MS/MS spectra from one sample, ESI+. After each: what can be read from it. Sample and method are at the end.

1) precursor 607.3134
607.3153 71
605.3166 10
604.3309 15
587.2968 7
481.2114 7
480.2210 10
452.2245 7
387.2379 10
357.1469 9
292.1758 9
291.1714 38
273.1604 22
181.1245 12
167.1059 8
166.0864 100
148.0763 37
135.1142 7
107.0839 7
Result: Ion formula probably C33H43N4O7+. Likely class: Tetrapyrroles and derivatives. A better scan would help confirm this. (p = 0.85). RT 305 s.
Peaks:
m/z 607.3153 C33H43N4O7+ (precursor)
m/z 481.2114 C30H29N2O4+
m/z 291.1714 C16H23N2O3+
m/z 273.1604 C16H21N2O2+
m/z 167.1059 C10H15O2+
m/z 166.0864 C9H12NO2+
m/z 148.0763 C9H10NO+

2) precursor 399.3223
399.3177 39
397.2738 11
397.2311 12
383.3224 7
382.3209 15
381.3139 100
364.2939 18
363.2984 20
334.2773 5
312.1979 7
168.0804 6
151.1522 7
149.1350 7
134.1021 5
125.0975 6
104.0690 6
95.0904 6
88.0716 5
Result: Ion formula probably C22H43N2O4+. A better scan would help confirm this. RT 308 s.

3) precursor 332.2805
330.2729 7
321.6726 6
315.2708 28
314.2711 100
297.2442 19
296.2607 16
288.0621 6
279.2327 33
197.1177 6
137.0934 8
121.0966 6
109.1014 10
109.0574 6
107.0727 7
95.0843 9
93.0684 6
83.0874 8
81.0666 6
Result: Ion formula probably C18H38NO4+. RT 311 s.

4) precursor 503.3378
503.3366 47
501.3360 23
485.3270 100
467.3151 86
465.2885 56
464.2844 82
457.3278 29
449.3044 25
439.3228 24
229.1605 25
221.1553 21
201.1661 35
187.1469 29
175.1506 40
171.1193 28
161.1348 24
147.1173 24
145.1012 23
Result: Ion formula C30H47O6+; adduct and structure open. RT 313 s.

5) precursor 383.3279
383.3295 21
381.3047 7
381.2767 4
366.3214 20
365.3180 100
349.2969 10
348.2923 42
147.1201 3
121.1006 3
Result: Ion formula probably C22H43N2O3+. A better scan would help confirm this. (p = 0.83). RT 314 s.
Peaks:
m/z 383.3295 C22H43N2O3+ (precursor)
m/z 365.3180 C22H41N2O2+ (loss of H2O)

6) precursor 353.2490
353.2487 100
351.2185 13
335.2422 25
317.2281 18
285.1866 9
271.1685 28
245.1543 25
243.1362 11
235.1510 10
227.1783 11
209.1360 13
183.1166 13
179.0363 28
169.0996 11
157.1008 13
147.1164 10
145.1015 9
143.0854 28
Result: Ion formula C24H33O2+; adduct and structure open. RT 316 s.

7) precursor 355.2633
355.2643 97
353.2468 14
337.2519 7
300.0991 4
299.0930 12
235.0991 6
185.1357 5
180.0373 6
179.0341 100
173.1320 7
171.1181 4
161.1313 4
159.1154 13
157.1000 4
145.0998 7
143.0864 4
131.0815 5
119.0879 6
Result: Ion formula C24H35O2+; adduct and structure open. A better scan would help confirm this. RT 318 s.

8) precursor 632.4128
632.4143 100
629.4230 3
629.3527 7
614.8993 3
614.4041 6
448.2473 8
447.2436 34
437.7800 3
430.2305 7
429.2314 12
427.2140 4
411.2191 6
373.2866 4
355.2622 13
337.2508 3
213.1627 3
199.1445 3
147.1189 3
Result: No annotation. RT 318 s.

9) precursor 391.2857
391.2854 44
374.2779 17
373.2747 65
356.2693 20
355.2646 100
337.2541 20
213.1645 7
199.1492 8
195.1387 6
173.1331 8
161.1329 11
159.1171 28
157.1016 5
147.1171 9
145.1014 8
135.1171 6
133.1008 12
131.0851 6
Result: [M+H-H2O]+ of C24H40O5; probably cholic acid, CC(CCC(=O)O)C1CCC2C3C(O)CC4CC(O)CCC4(C)C3CC(O)C12C or a near isomer. Likely class: Steroids and steroid derivatives. (p = 0.76). RT 318 s.
Possible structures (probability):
cholic acid, CC(CCC(=O)O)C1CCC2C3C(O)CC4CC(O)CCC4(C)C3CC(O)C12C as [M+H-H2O]+, p=0.36
CC(CCC(=O)O)C1CCC2C3CCC4CC(O)CCC4(C)C34OC4CC12C as [M+H]+, p=0.04
3beta-Hydroxy-11-oxo-5beta-cholan-24-oic Acid, CC(CCC(=O)O)C1CCC2C3CCC4CC(O)CCC4(C)C3C(=O)CC12C as [M+H]+, p=0.04
CC(CCC(=O)O)C1CCC2C3C(O)CC4CC(O)CCC4(C)C3C(O)CC12C as [M+H-H2O]+, p=0.04
3alpha,12alpha,15alpha-Trihydroxy-5beta-cholan-24-oic Acid, CC(CCC(=O)O)C1CC(O)C2C3CCC4CC(O)CCC4(C)C3CC(O)C12C as [M+H-H2O]+, p=0.04
not listed, p=0.48
Peaks:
m/z 391.2854 C24H39O4+ (precursor)
m/z 373.2747 C24H37O3+ (loss of H2O)
m/z 355.2646 C24H35O2+ (loss of 2 H2O)
m/z 337.2541 C24H33O+ (loss of 3 H2O)
m/z 213.1645 C16H21+
m/z 195.1387 C12H19O2+
m/z 173.1331 C13H17+
m/z 161.1329 C12H17+
m/z 159.1171 C12H15+
m/z 157.1016 C12H13+
m/z 147.1171 C11H15+
m/z 145.1014 C11H13+
m/z 135.1171 C10H15+
m/z 133.1008 C10H13+
m/z 131.0851 C10H11+

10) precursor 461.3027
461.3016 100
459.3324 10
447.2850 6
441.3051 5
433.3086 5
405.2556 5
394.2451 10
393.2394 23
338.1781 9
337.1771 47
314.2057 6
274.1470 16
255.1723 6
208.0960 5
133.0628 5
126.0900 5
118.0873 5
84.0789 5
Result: Neutral losses: C5H8 to 393.2394. RT 322 s.

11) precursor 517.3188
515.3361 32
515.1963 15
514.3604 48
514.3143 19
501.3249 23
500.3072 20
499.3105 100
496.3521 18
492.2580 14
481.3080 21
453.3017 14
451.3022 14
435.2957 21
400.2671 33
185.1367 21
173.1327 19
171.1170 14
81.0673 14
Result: Ion formula probably C30H45O7+. Much of the strong signal is not assigned to this ion. RT 324 s.

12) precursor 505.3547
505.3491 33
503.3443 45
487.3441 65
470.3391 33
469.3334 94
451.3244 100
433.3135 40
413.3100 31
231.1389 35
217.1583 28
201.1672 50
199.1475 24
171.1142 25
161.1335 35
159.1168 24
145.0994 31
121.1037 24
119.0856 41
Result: Ion formula C30H49O6+; adduct and structure open. RT 325 s.

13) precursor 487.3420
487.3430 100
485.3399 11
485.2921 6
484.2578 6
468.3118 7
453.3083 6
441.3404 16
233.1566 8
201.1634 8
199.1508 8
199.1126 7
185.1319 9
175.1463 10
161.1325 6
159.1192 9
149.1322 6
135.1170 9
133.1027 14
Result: Ion formula probably C30H47O5+. RT 325 s.

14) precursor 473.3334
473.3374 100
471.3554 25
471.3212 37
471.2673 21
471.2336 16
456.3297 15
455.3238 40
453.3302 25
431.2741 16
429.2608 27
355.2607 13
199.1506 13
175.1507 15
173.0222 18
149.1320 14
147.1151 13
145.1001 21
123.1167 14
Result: Small ions: 149.1320 C11H17+, 145.1001 C11H13+, 123.1167 C9H15+. RT 325 s.

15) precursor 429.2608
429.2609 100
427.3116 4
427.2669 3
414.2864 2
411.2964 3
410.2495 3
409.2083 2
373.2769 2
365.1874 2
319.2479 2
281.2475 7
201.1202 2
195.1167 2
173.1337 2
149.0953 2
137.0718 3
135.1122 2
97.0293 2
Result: Ion formula probably C24H38NaO5+. A better scan would help confirm this. RT 326 s.

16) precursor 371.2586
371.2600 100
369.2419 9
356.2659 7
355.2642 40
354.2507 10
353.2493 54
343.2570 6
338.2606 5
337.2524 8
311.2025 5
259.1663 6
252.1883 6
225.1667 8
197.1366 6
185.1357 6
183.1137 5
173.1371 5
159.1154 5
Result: Ion formula C24H35O3+; adduct and structure open. A better scan would help confirm this. RT 327 s.

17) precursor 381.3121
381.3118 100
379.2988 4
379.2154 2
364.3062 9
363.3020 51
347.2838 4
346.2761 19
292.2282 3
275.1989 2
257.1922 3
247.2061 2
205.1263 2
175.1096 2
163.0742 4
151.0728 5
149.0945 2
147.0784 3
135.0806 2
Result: Ion formula probably C22H41N2O3+. A better scan would help confirm this. (p = 0.81). RT 330 s.
Peaks:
m/z 381.3118 C22H41N2O3+ (precursor)
m/z 363.3020 C22H39N2O2+ (loss of H2O)
m/z 292.2282 C18H30NO2+ (loss of C4H11NO)
m/z 135.0806 C9H11O+

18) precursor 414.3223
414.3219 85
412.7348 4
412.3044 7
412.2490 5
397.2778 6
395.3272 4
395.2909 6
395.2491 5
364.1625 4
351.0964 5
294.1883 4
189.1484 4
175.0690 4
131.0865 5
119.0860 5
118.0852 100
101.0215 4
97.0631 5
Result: Ion formula probably C23H44NO5+. (p = 0.81). RT 331 s.
Possible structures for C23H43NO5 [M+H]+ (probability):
18-[[(1S)-1-carboxybutyl]amino]-18-oxooctadecanoic acid, CCCC(NC(=O)CCCCCCCCCCCCCCCCC(=O)O)C(=O)O, p=0.13
CC(C)C(NC(=O)CCCCCCCCCCCCCCCCC(=O)O)C(=O)O (in silico), p=0.04
not listed, p=0.83
Peaks:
m/z 414.3219 C23H44NO5+ (precursor)
m/z 118.0852 C5H12NO2+

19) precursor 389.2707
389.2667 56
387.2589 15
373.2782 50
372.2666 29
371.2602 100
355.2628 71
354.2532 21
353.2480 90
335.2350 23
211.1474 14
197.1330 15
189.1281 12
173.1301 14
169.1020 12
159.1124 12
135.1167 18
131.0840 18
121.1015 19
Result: Ion formula C24H37O4+; adduct and structure open. RT 332 s.

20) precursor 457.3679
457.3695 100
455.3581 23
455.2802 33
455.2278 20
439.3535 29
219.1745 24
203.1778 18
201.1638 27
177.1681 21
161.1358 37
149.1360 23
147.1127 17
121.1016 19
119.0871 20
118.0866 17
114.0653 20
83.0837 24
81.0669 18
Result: Ion formula probably C30H49O3+. Much of the strong signal is not assigned to this ion. RT 333 s.

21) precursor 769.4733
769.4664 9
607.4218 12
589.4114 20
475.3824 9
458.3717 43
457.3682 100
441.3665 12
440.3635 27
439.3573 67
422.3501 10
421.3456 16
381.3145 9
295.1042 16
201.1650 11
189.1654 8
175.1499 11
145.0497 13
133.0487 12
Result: Ion formula probably C41H69O13+. (p = 0.69). RT 334 s.
Peaks:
m/z 769.4664 C41H69O13+ (precursor)
m/z 607.4218 C35H59O8+
m/z 589.4114 C35H57O7+
m/z 457.3682 C30H49O3+
m/z 439.3573 C30H47O2+
m/z 421.3456 C30H45O+
m/z 381.3145 C27H41O+
m/z 145.0497 C6H9O4+
m/z 133.0487 C5H9O4+

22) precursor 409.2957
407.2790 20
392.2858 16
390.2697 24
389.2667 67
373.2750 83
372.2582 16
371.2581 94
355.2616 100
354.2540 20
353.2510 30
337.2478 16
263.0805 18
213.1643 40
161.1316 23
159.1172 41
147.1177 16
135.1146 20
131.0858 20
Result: [M+H]+ of C24H40O5; probably Muricholic acid, CC(CCC(=O)O)C1CCC2C3C(O)C(O)C4CC(O)CCC4(C)C3CCC12C or a near isomer. RT 334 s.

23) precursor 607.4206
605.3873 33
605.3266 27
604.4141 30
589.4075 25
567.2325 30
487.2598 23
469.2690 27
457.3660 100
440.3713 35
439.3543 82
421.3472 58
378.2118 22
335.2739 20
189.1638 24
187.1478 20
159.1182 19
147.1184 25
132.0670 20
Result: Ion formula probably C35H59O8+. RT 334 s.

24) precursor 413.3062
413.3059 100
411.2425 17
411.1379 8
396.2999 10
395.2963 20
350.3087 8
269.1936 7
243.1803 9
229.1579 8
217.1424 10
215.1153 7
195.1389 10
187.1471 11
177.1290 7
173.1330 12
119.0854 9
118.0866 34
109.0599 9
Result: Ion C27H41O3+, likely [M+H]+ of C27H40O3; structure open. RT 336 s.

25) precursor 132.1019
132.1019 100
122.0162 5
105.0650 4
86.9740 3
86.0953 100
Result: Ion formula C6H14NO2+; adduct and structure open. May be an in-source fragment. RT 338 s.

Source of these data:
Organism or sample type: Mus musculus
Mass spectrometer: maXis
Preparation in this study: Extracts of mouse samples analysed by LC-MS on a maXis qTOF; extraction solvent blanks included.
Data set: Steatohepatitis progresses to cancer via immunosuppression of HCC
